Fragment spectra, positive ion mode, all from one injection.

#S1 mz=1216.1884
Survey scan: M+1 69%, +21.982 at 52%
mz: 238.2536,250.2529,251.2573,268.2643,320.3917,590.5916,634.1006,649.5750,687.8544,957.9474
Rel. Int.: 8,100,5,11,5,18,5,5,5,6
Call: Tentative composition C78H155N2O6+. Confidence 0.71. It comes off at 1067 s. CE 30.
Annotated peaks: 250.2529: C17H32N+

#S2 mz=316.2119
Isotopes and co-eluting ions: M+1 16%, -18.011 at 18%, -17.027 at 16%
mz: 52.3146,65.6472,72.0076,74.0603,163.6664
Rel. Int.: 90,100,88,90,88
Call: Tentative composition C16H30NO5+. This scan alone may not settle the call. Much of the strong signal is not assigned to this ion. It comes off at 1066 s. CE 30.

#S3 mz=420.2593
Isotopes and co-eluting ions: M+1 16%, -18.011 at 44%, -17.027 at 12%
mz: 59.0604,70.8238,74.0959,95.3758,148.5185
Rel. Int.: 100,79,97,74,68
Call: Tentative composition C20H38NO8+. This scan alone may not settle the call. Much of the strong signal is not assigned to this ion. It comes off at 1064 s. CE 30.

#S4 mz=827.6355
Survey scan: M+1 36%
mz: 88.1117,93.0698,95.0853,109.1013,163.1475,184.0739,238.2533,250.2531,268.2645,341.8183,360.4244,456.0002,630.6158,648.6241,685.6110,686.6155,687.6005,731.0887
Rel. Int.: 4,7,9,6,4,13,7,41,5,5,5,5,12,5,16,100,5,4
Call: Composition C47H89NO8P+; not identified further. The selected precursor is its M+1 isotope peak. It comes off at 1064 s. CE 30.

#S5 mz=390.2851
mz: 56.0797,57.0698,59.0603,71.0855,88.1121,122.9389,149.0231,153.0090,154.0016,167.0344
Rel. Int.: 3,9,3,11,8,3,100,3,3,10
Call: Tentative composition C20H40NO6+. Another ion of the same compound would help confirm this. Confidence 0.81. The spectrum may be mixed. It comes off at 1064 s. CE 30.
Annotated peaks: 167.0344: C8H7O4+; 149.0231: C8H5O3+; 88.1121: C5H14N+; 71.0855: C5H11+; 57.0698: C4H9+

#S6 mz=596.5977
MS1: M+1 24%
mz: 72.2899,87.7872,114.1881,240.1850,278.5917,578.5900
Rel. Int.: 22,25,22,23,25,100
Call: Tentative composition C38H78NO3+. This scan alone may not settle the call. It comes off at 1064 s. CE 30.

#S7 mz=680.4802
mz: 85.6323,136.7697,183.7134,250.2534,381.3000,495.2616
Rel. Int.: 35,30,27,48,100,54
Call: Tentative composition C42H67NO4P+. This scan alone may not settle the call. The spectrum may be mixed. It comes off at 1066 s. CE 30.

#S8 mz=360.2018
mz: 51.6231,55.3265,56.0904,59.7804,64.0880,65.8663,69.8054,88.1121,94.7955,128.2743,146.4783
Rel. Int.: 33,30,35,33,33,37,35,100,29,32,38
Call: Tentative composition C17H30NO7+. Another ion of the same compound would help confirm this. Much of the strong signal is not assigned to this ion. The spectrum may be mixed. It comes off at 1066 s. CE 30.

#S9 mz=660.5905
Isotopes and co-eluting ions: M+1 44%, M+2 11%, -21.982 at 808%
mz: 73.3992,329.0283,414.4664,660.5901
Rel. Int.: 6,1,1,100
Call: Composition C40H79NNaO4+; not identified further. Another ion of the same compound would help confirm this. It comes off at 1065 s. CE 30.

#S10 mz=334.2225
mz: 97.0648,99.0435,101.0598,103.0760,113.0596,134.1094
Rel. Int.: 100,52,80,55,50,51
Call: Tentative composition C16H32NO6+. Confidence 0.62. The spectrum may be mixed. It comes off at 1062 s. CE 30.
Annotated peaks: 134.1094: C10H14+•; 113.0596: C6H9O2+; 103.0760: C5H11O2+; 101.0598: C5H9O2+; 99.0435: C5H7O2+; 97.0648: C6H9O+

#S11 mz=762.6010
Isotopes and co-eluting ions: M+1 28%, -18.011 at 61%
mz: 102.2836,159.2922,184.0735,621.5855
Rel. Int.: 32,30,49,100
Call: Tentative composition C42H85NO8P+. It comes off at 1064 s. CE 30.

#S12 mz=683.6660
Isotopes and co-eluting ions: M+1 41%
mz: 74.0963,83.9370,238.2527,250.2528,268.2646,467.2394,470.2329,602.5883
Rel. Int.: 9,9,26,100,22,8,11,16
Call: Likely the lipid Cer 42:1;O3 (C42H83NO4, [M+NH4]+). Confidence 0.78. It comes off at 1067 s. CE 30.
Annotated peaks: 250.2528: C17H32N+; 238.2527: C16H32N+; 74.0963: C4H12N+

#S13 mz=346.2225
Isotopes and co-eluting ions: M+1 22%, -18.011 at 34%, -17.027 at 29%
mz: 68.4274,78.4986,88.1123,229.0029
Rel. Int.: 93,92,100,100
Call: Tentative composition C17H32NO6+. This scan alone may not settle the call. Much of the strong signal is not assigned to this ion. It comes off at 1067 s. CE 30.

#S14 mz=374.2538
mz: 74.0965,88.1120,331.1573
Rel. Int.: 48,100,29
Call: Tentative composition C19H36NO6+. This scan alone may not settle the call. Confidence 0.88. The spectrum may be mixed. It comes off at 1062 s. CE 30.
Annotated peaks: 88.1120: C5H14N+; 74.0965: C4H12N+

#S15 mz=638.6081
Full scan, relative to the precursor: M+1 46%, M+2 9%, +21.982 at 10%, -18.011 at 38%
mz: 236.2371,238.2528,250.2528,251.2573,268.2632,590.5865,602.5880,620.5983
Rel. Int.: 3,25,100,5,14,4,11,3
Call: Likely the lipid Cer 40:1;O3 (C40H79NO4, [M+H]+). Confidence 0.88. It comes off at 1066 s. CE 30.
Annotated peaks: 590.5865: C39H76NO2+ (CH4O2 lost); 268.2632: C17H34NO+; 250.2528: C17H32N+; 238.2528: C16H32N+

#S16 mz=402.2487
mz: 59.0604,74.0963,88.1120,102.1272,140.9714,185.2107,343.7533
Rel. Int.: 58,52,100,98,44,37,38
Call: Tentative composition C20H36NO7+. Another ion of the same compound would help confirm this. Confidence 0.75. The spectrum may be mixed. It comes off at 1063 s. CE 30.
Annotated peaks: 102.1272: C6H16N+; 88.1120: C5H14N+; 74.0963: C4H12N+

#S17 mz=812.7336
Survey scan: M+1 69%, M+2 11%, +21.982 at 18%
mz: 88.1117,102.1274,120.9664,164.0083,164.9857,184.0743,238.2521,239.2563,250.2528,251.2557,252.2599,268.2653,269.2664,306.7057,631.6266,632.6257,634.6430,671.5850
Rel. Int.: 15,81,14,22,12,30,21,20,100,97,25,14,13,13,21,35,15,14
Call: By mass alone: 102.1274 C6H16N+, 88.1117 C5H14N+. It comes off at 1062 s. CE 30.

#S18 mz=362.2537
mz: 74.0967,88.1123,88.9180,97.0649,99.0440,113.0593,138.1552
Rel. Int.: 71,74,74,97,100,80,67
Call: Tentative composition C18H36NO6+. Confidence 0.87. The spectrum may be mixed. It comes off at 1066 s. CE 30.
Annotated peaks: 113.0593: C6H9O2+; 99.0440: C5H7O2+; 97.0649: C6H9O+; 88.1123: C5H14N+; 74.0967: C4H12N+

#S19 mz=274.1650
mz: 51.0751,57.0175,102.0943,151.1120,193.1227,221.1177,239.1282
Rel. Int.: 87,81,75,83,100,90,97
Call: Tentative composition C13H24NO5+. This scan alone may not settle the call. Confidence 0.77. The spectrum may be mixed. It comes off at 1063 s. CE 30.
Annotated peaks: 239.1282: C13H19O4+ (H2O + NH3 lost); 221.1177: C13H17O3+ (2 H2O + NH3 lost); 193.1227: C12H17O2+ (CH7NO3 lost); 151.1120: C10H15O+ (C3H9NO4 lost)

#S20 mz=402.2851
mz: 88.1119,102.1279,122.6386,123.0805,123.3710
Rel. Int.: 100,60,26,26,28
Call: Composition C21H40NO6+; not identified further. Confidence 0.90. The spectrum may be mixed. It comes off at 1064 s. CE 30.
Annotated peaks: 123.0805: C8H11O+; 102.1279: C6H16N+; 88.1119: C5H14N+

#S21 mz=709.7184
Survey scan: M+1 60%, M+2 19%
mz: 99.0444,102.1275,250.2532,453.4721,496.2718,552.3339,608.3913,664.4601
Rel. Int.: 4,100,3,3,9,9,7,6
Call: Tentative formulas, best first: C45H93N2O3+ 0.46. By mass alone: 102.1275 C6H16N+. It comes off at 1066 s. CE 30.

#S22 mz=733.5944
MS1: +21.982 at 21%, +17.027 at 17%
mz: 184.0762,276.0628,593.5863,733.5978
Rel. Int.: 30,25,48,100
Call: Tentative composition C41H83NO7P+. Likely class: Glycerophospholipids. The selected precursor is its M+1 isotope peak. Confidence 0.71. It comes off at 1065 s. CE 30.

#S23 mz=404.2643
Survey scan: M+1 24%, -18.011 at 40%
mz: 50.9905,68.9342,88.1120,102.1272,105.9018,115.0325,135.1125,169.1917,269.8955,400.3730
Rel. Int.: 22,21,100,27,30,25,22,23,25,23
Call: Tentative formulas, best first: C20H38NO7+ 0.18. By mass alone: 135.1125 C5H15N2O2+, 102.1272 C6H16N+, 88.1120 C5H14N+. It comes off at 1065 s. CE 30.

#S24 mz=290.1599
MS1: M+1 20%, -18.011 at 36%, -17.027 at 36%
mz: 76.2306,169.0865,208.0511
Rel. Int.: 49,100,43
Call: Ion C13H24NO6+, likely [M+NH4]+ of C13H20O6; structure open. This scan alone may not settle the call. Confidence 0.86. It comes off at 1066 s. CE 30.
Annotated peaks: 169.0865: C9H13O3+ (C4H11NO3 lost)

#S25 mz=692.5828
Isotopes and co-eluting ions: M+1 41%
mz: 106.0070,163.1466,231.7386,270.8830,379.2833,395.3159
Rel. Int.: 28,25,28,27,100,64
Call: Tentative composition C42H78NO6+. It comes off at 1064 s. CE 30.
Annotated peaks: 395.3159: C24H43O4+; 379.2833: C23H39O4+

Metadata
Instrument: Thermo Orbitrap ID-X Tribrid
Study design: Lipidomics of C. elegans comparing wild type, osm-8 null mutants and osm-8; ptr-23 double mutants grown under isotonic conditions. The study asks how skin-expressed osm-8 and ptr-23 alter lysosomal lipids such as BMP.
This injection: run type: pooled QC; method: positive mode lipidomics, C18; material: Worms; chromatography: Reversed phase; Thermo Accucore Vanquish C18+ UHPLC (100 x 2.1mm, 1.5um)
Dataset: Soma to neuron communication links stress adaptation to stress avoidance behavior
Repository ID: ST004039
